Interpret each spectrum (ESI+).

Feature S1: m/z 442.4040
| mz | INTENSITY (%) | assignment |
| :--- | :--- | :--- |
| 95.086 | 4 | C7H11+ |
| 109.100 | 6 | C8H13+ |
| 121.100 | 4 |  |
| 127.111 | 3 |  |
| 135.118 | 3 |  |
| 163.148 | 30 | C12H19+ |
| 164.152 | 3 |  |
| 175.148 | 4 | C13H19+ |
| 177.163 | 30 | C13H21+ |
| 189.164 | 6 | C14H21+ |
| 191.179 | 9 | C14H23+ |
| 195.174 | 8 | C13H23O+ |
| 203.179 | 7 | C15H23+ |
| 205.195 | 7 | C15H25+ |
| 207.175 | 5 | C14H23O+ |
| 217.194 | 9 | C16H25+ |
| 219.209 | 3 |  |
| 221.189 | 3 |  |
| 231.209 | 24 | C17H27+ |
| 232.213 | 3 |  |
| 245.225 | 12 | C18H29+ |
| 269.226 | 3 |  |
| 299.272 | 16 | C22H35+ |
| 300.274 | 3 |  |
| 407.366 | 47 | C30H47+ loss of H2O + NH3 |
| 408.370 | 10 |  |
| 425.377 | 100 | C30H49O+ loss of NH3 |
| 426.379 | 23 |  |
-> Likely formula C30H48O ([M+NH4]+, ion C30H52NO+). This scan alone may not settle the call. (p = 0.87). Observed at 18.0 min.

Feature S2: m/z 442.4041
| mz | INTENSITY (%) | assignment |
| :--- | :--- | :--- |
| 95.086 | 3 |  |
| 109.101 | 4 | C8H13+ |
| 121.101 | 3 |  |
| 127.112 | 3 |  |
| 149.132 | 3 |  |
| 163.147 | 23 | C12H19+ |
| 175.146 | 4 |  |
| 177.163 | 21 | C13H21+ |
| 189.164 | 5 | C14H21+ |
| 191.178 | 12 | C14H23+ |
| 195.172 | 6 | C13H23O+ |
| 201.164 | 3 |  |
| 203.178 | 5 | C15H23+ |
| 205.196 | 5 | C15H25+ |
| 207.173 | 3 |  |
| 217.194 | 8 | C16H25+ |
| 231.209 | 19 | C17H27+ |
| 245.225 | 10 | C18H29+ |
| 257.225 | 3 |  |
| 269.225 | 2 |  |
| 299.271 | 12 | C22H35+ |
| 311.272 | 3 |  |
| 329.281 | 2 |  |
| 407.366 | 40 | C30H47+ loss of H2O + NH3 |
| 408.368 | 8 |  |
| 425.377 | 100 | C30H49O+ loss of NH3 |
| 426.379 | 22 |  |
| 442.398 | 2 | C30H52NO+ (precursor) |
-> Likely formula C30H48O ([M+NH4]+, ion C30H52NO+). This scan alone may not settle the call. (p = 0.91). Observed at 18.0 min.

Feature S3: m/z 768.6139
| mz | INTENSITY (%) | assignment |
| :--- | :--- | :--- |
| 95.085 | 14 | C7H11+ |
| 107.084 | 8 | C8H11+ |
| 109.102 | 19 |  |
| 121.102 | 12 |  |
| 123.115 | 10 |  |
| 135.116 | 27 | C10H15+ |
| 145.100 | 7 | C11H13+ |
| 147.117 | 23 | C11H15+ |
| 149.130 | 20 |  |
| 159.117 | 19 | C12H15+ |
| 161.132 | 21 | C12H17+ |
| 163.149 | 16 |  |
| 173.131 | 12 | C13H17+ |
| 175.145 | 17 |  |
| 177.162 | 9 |  |
| 187.151 | 13 |  |
| 189.162 | 13 | C14H21+ |
| 191.179 | 18 | C14H23+ |
| 199.149 | 10 |  |
| 201.162 | 13 | C15H21+ |
| 203.179 | 45 | C15H23+ |
| 217.191 | 14 |  |
| 275.198 | 12 |  |
| 277.218 | 9 |  |
| 407.365 | 16 | C30H47+ |
| 423.361 | 12 | C30H47O+ |
| 441.370 | 100 | C30H49O2+ |
| 442.378 | 10 |  |
-> Likely formula C48H78O6 ([M+NH4]+, ion C48H82NO6+). (p = 0.86). Observed at 18.1 min.

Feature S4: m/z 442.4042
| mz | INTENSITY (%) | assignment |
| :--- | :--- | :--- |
| 95.085 | 4 |  |
| 109.101 | 5 | C8H13+ |
| 121.101 | 3 |  |
| 123.117 | 3 |  |
| 149.133 | 4 |  |
| 161.131 | 3 |  |
| 163.148 | 25 | C12H19+ |
| 175.147 | 4 | C13H19+ |
| 177.163 | 24 | C13H21+ |
| 189.162 | 6 | C14H21+ |
| 191.179 | 18 | C14H23+ |
| 195.173 | 5 | C13H23O+ |
| 201.162 | 4 | C15H21+ |
| 203.179 | 7 | C15H23+ |
| 205.194 | 6 | C15H25+ |
| 207.171 | 3 |  |
| 217.195 | 12 | C16H25+ |
| 219.210 | 3 |  |
| 231.210 | 19 | C17H27+ |
| 232.214 | 3 |  |
| 245.225 | 9 | C18H29+ |
| 299.272 | 12 | C22H35+ |
| 311.270 | 3 |  |
| 407.365 | 42 | C30H47+ loss of H2O + NH3 |
| 407.422 | 5 |  |
| 408.368 | 9 |  |
| 425.376 | 100 | C30H49O+ loss of NH3 |
| 426.379 | 23 |  |
-> Likely formula C30H48O ([M+NH4]+, ion C30H52NO+). This scan alone may not settle the call. (p = 0.91). Observed at 18.1 min.

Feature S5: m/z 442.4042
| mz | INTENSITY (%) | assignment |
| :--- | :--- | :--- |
| 95.085 | 5 | C7H11+ |
| 109.102 | 4 |  |
| 121.100 | 4 |  |
| 123.118 | 5 |  |
| 133.100 | 4 |  |
| 135.117 | 5 | C10H15+ |
| 149.131 | 5 | C11H17+ |
| 163.149 | 22 |  |
| 175.149 | 4 |  |
| 177.164 | 22 | C13H21+ |
| 187.147 | 4 |  |
| 189.163 | 10 | C14H21+ |
| 191.179 | 30 | C14H23+ |
| 195.173 | 4 | C13H23O+ |
| 201.162 | 8 | C15H21+ |
| 203.179 | 10 | C15H23+ |
| 205.196 | 5 | C15H25+ |
| 217.195 | 17 | C16H25+ |
| 219.209 | 5 | C16H27+ |
| 231.210 | 16 | C17H27+ |
| 245.224 | 8 | C18H29+ |
| 299.272 | 10 | C22H35+ |
| 407.366 | 46 | C30H47+ loss of H2O + NH3 |
| 407.423 | 8 |  |
| 408.368 | 9 |  |
| 425.377 | 100 | C30H49O+ loss of NH3 |
| 425.433 | 8 |  |
| 426.379 | 19 |  |
-> Likely formula C30H48O ([M+NH4]+, ion C30H52NO+). This scan alone may not settle the call. (p = 0.91). Observed at 18.1 min.

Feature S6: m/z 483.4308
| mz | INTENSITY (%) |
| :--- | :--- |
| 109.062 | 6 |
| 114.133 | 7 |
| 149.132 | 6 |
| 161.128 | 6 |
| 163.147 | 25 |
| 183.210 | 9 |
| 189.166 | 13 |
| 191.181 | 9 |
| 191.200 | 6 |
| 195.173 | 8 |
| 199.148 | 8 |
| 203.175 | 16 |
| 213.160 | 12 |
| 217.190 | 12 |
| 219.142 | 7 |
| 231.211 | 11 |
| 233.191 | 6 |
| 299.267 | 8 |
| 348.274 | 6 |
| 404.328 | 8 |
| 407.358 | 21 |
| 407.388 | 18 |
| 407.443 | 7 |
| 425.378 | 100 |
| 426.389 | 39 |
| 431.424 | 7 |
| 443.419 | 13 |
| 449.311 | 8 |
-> Ion formula probably C32H55N2O+. This scan alone may not settle the call. Observed at 18.1 min.

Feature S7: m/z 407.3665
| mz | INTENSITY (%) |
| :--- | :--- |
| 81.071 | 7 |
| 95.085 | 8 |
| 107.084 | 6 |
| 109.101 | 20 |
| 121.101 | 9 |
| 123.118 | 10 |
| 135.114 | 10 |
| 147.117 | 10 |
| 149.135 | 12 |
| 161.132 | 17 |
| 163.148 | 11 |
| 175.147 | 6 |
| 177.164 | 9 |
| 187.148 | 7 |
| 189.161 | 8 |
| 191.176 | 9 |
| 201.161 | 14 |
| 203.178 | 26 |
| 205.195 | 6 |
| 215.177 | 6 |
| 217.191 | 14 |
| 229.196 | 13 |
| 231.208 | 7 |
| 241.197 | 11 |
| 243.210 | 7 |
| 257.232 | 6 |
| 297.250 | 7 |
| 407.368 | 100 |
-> Ion formula C30H47+; adduct and structure open. This scan alone may not settle the call. Observed at 18.2 min.

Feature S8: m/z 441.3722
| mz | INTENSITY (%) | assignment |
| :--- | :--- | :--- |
| 95.084 | 8 | C7H11+ |
| 107.083 | 8 |  |
| 109.101 | 9 | C8H13+ |
| 119.085 | 8 | C9H11+ |
| 121.100 | 10 |  |
| 133.099 | 5 |  |
| 135.117 | 9 | C10H15+ |
| 137.131 | 5 | C10H17+ |
| 147.117 | 9 | C11H15+ |
| 149.134 | 8 |  |
| 159.116 | 5 | C12H15+ |
| 161.130 | 5 |  |
| 175.147 | 9 | C13H19+ |
| 177.163 | 11 | C13H21+ |
| 187.145 | 9 |  |
| 189.165 | 9 |  |
| 191.179 | 20 | C14H23+ |
| 201.163 | 6 | C15H21+ |
| 203.180 | 25 | C15H23+ |
| 205.194 | 6 | C15H25+ |
| 217.194 | 14 | C16H25+ |
| 243.206 | 6 |  |
| 299.271 | 6 | C22H35+ |
| 325.288 | 28 | C24H37+ |
| 407.366 | 31 |  |
| 423.358 | 8 | C30H47O+ loss of H2O |
| 425.373 | 8 |  |
| 441.372 | 100 | C30H49O2+ (precursor) |
-> Ion formula C30H49O2+; adduct and structure open. Class: Prenol lipids. (p = 1.00). Observed at 18.2 min.

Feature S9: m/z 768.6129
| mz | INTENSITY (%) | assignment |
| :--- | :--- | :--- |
| 95.085 | 13 | C7H11+ |
| 107.085 | 16 | C8H11+ |
| 109.101 | 23 | C8H13+ |
| 121.100 | 13 |  |
| 133.101 | 15 |  |
| 135.117 | 16 |  |
| 147.117 | 13 | C11H15+ |
| 149.132 | 20 | C11H17+ |
| 159.116 | 11 | C12H15+ |
| 161.132 | 17 | C12H17+ |
| 163.147 | 23 | C12H19+ |
| 175.147 | 16 | C13H19+ |
| 177.162 | 19 | C13H21+ |
| 187.149 | 18 |  |
| 189.163 | 17 | C14H21+ |
| 191.178 | 19 | C14H23+ |
| 201.163 | 11 | C15H21+ |
| 203.179 | 63 | C15H23+ |
| 215.179 | 12 | C16H23+ |
| 217.194 | 17 | C16H25+ |
| 229.195 | 10 | C17H25+ |
| 299.273 | 9 | C22H35+ |
| 325.288 | 55 | C24H37+ |
| 326.293 | 9 |  |
| 407.366 | 89 | C30H47+ |
| 408.370 | 14 |  |
| 441.371 | 100 | C30H49O2+ |
| 442.376 | 19 |  |
-> Likely formula C48H78O6 ([M+NH4]+, ion C48H82NO6+). (p = 0.87). Observed at 18.2 min.

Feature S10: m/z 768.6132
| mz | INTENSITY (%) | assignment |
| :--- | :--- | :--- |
| 95.086 | 14 |  |
| 107.084 | 10 | C8H11+ |
| 109.101 | 25 | C8H13+ |
| 121.101 | 14 |  |
| 133.101 | 11 |  |
| 135.118 | 14 |  |
| 147.117 | 16 | C11H15+ |
| 149.134 | 18 |  |
| 159.118 | 13 |  |
| 161.133 | 23 |  |
| 163.147 | 18 | C12H19+ |
| 175.148 | 10 | C13H19+ |
| 177.164 | 17 | C13H21+ |
| 187.146 | 21 | C14H19+ |
| 189.164 | 22 | C14H21+ |
| 191.181 | 16 |  |
| 201.162 | 16 | C15H21+ |
| 203.179 | 62 | C15H23+ |
| 215.177 | 14 | C16H23+ |
| 217.194 | 18 | C16H25+ |
| 229.192 | 12 |  |
| 243.210 | 11 | C18H27+ |
| 299.275 | 11 |  |
| 325.289 | 55 | C24H37+ |
| 407.363 | 100 | C30H47+ |
| 408.369 | 15 |  |
| 441.372 | 96 | C30H49O2+ |
| 442.376 | 15 |  |
-> Likely formula C48H78O6 ([M+NH4]+, ion C48H82NO6+). (p = 0.87). Observed at 18.3 min.

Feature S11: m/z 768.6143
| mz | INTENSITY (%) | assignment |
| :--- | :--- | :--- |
| 95.085 | 10 | C7H11+ |
| 109.103 | 10 |  |
| 121.100 | 15 |  |
| 133.101 | 12 |  |
| 135.116 | 11 | C10H15+ |
| 147.115 | 9 | C11H15+ |
| 149.134 | 11 |  |
| 159.118 | 12 |  |
| 161.133 | 20 | C12H17+ |
| 163.147 | 13 | C12H19+ |
| 173.134 | 11 |  |
| 175.147 | 11 | C13H19+ |
| 177.163 | 19 | C13H21+ |
| 187.147 | 16 | C14H19+ |
| 189.161 | 18 |  |
| 191.179 | 18 | C14H23+ |
| 201.162 | 11 | C15H21+ |
| 203.179 | 63 | C15H23+ |
| 215.179 | 12 | C16H23+ |
| 217.195 | 19 | C16H25+ |
| 229.196 | 11 |  |
| 299.274 | 11 |  |
| 325.286 | 50 | C24H37+ |
| 407.365 | 100 | C30H47+ |
| 408.369 | 19 |  |
| 423.364 | 14 |  |
| 441.372 | 96 | C30H49O2+ |
| 442.376 | 20 |  |
-> Likely formula C48H78O6 ([M+NH4]+, ion C48H82NO6+). (p = 0.87). Observed at 18.3 min.

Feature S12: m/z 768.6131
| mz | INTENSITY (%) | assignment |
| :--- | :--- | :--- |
| 95.086 | 19 |  |
| 107.086 | 13 | C8H11+ |
| 109.102 | 17 |  |
| 111.080 | 10 | C7H11O+ |
| 121.100 | 20 |  |
| 125.098 | 10 |  |
| 135.118 | 23 |  |
| 147.118 | 17 |  |
| 149.133 | 23 | C11H17+ |
| 159.121 | 11 |  |
| 163.149 | 11 |  |
| 175.146 | 13 | C13H19+ |
| 177.162 | 19 |  |
| 187.147 | 17 | C14H19+ |
| 189.165 | 23 |  |
| 201.159 | 16 |  |
| 203.176 | 54 |  |
| 217.194 | 26 | C16H25+ |
| 229.191 | 17 |  |
| 233.175 | 11 | C12H25O4+ |
| 283.250 | 11 |  |
| 293.211 | 13 | C18H29O3+ |
| 299.272 | 22 | C22H35+ |
| 325.287 | 63 | C24H37+ |
| 365.322 | 11 |  |
| 407.367 | 100 | C30H47+ |
| 441.371 | 93 | C30H49O2+ |
| 442.381 | 20 | C30H50O2+• |
-> Likely formula C48H78O6 ([M+NH4]+, ion C48H82NO6+). (p = 0.85). Observed at 18.3 min.

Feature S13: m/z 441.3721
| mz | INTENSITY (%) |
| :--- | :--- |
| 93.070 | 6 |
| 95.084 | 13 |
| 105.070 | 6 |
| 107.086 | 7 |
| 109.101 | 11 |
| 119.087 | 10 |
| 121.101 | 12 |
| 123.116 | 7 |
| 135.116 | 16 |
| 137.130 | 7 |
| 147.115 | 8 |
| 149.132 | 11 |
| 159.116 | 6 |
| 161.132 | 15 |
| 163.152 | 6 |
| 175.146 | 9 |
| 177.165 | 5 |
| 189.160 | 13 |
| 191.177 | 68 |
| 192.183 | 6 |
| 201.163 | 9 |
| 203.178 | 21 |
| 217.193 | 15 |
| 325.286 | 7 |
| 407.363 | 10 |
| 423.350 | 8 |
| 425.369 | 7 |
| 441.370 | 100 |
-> Ion formula C30H49O2+; adduct and structure open. Observed at 18.4 min.

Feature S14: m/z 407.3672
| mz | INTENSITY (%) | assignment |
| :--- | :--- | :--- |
| 95.086 | 5 | C7H11+ |
| 96.090 | 4 |  |
| 107.084 | 6 | C8H11+ |
| 109.101 | 26 | C8H13+ |
| 119.093 | 4 |  |
| 121.100 | 10 |  |
| 123.119 | 6 |  |
| 133.103 | 6 |  |
| 135.117 | 11 | C10H15+ |
| 137.134 | 4 |  |
| 147.117 | 4 | C11H15+ |
| 149.133 | 11 |  |
| 161.129 | 6 |  |
| 163.148 | 9 | C12H19+ |
| 177.162 | 6 |  |
| 189.163 | 7 | C14H21+ |
| 191.178 | 8 | C14H23+ |
| 201.164 | 9 | C15H21+ |
| 203.178 | 24 | C15H23+ |
| 205.195 | 8 | C15H25+ |
| 217.194 | 15 | C16H25+ |
| 229.198 | 15 |  |
| 243.206 | 7 |  |
| 255.205 | 4 |  |
| 269.226 | 7 | C20H29+ |
| 297.249 | 3 |  |
| 325.288 | 4 | C24H37+ loss of C6H10 |
| 407.365 | 100 | C30H47+ (precursor) |
-> Ion formula probably C30H47+. This scan alone may not settle the call. (p = 0.88). Observed at 18.4 min.

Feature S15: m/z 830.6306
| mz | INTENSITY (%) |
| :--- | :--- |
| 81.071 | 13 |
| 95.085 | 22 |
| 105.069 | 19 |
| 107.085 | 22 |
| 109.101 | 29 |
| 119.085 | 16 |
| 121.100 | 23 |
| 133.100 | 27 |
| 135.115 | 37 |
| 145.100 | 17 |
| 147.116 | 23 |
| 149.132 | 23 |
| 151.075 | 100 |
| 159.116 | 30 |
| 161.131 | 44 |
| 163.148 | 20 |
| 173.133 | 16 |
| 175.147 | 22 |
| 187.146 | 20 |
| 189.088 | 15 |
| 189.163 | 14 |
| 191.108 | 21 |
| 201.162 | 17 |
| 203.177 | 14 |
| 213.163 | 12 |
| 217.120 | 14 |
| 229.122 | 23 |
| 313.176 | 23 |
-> By mass alone: 163.148 C12H19+, 161.131 C12H17+, 159.116 C12H15+, 149.132 C11H17+, 147.116 C11H15+, 119.085 C9H11+, 109.101 C8H13+, 107.085 C8H11+, 105.069 C8H9+, 95.085 C7H11+. Observed at 18.4 min.

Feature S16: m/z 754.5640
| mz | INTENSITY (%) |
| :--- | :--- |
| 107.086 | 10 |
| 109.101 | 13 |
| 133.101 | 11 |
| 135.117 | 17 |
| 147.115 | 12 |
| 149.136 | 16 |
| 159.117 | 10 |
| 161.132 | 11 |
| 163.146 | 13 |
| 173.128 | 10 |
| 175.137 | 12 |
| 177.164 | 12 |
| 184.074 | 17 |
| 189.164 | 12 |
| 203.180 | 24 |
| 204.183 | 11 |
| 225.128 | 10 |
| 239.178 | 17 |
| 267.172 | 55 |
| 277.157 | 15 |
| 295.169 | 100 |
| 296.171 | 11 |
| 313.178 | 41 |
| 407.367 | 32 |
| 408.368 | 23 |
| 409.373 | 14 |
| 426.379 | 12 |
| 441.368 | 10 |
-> By mass alone: 161.132 C12H17+, 135.117 C10H15+, 109.101 C8H13+, 107.086 C8H11+. Observed at 18.5 min.

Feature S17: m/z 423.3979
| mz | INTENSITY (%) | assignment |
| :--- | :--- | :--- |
| 81.070 | 4 | C6H9+ |
| 95.086 | 14 | C7H11+ |
| 107.084 | 4 |  |
| 109.101 | 13 | C8H13+ |
| 121.101 | 11 |  |
| 123.117 | 10 | C9H15+ |
| 135.116 | 9 | C10H15+ |
| 137.132 | 8 | C10H17+ |
| 147.117 | 5 | C11H15+ |
| 149.132 | 19 | C11H17+ |
| 161.131 | 6 | C12H17+ |
| 163.148 | 29 | C12H19+ |
| 175.147 | 8 | C13H19+ |
| 177.163 | 25 | C13H21+ |
| 189.164 | 9 | C14H21+ |
| 191.179 | 35 | C14H23+ |
| 192.182 | 4 |  |
| 203.178 | 15 | C15H23+ |
| 205.194 | 13 | C15H25+ |
| 217.195 | 11 | C16H25+ |
| 219.210 | 11 | C16H27+ |
| 231.210 | 10 | C17H27+ |
| 233.225 | 7 | C17H29+ |
| 245.224 | 7 | C18H29+ |
| 259.240 | 5 | C19H31+ |
| 299.272 | 4 | C22H35+ |
| 327.299 | 4 |  |
| 423.397 | 100 | C31H51+ (precursor) |
-> Ion formula probably C31H51+. (p = 0.80). Observed at 18.5 min.

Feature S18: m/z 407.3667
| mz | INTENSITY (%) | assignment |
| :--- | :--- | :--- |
| 95.088 | 6 |  |
| 109.101 | 10 | C8H13+ |
| 121.101 | 8 |  |
| 123.117 | 7 | C9H15+ |
| 133.100 | 4 |  |
| 135.114 | 5 |  |
| 147.118 | 5 |  |
| 149.132 | 6 | C11H17+ |
| 159.116 | 4 | C12H15+ |
| 161.132 | 7 | C12H17+ |
| 163.149 | 7 |  |
| 175.149 | 5 |  |
| 177.163 | 6 | C13H21+ |
| 189.165 | 10 |  |
| 191.177 | 5 |  |
| 201.162 | 4 |  |
| 203.179 | 20 | C15H23+ |
| 205.195 | 5 | C15H25+ |
| 215.177 | 5 |  |
| 217.195 | 15 | C16H25+ |
| 229.192 | 18 |  |
| 241.195 | 8 | C18H25+ |
| 255.209 | 7 | C19H27+ |
| 257.226 | 4 | C19H29+ |
| 269.222 | 8 |  |
| 283.240 | 4 | C21H31+ |
| 351.300 | 5 |  |
| 407.366 | 100 | C30H47+ (precursor) |
-> Ion formula C30H47+; adduct and structure open. This scan alone may not settle the call. (p = 0.94). Observed at 18.5 min.

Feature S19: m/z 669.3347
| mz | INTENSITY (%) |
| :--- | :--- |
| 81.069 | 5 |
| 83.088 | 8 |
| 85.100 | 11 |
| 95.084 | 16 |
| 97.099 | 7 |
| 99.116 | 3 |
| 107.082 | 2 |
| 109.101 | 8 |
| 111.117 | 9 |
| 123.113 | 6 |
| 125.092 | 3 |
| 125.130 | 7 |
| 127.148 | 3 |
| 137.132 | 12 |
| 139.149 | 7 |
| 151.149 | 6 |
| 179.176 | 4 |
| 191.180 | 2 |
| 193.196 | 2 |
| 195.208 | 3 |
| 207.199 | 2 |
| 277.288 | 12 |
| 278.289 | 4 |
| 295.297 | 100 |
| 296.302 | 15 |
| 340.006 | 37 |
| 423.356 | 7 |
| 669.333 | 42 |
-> By mass alone: 137.132 C10H17+, 111.117 C8H15+, 109.101 C8H13+, 85.100 C6H13+. Observed at 18.5 min.

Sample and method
Source given for the study: eudicotyledons
Instrument: Maxis II q-TOF
Preparation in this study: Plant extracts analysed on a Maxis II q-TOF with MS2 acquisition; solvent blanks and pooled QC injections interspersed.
Study: Various plant parts
Repository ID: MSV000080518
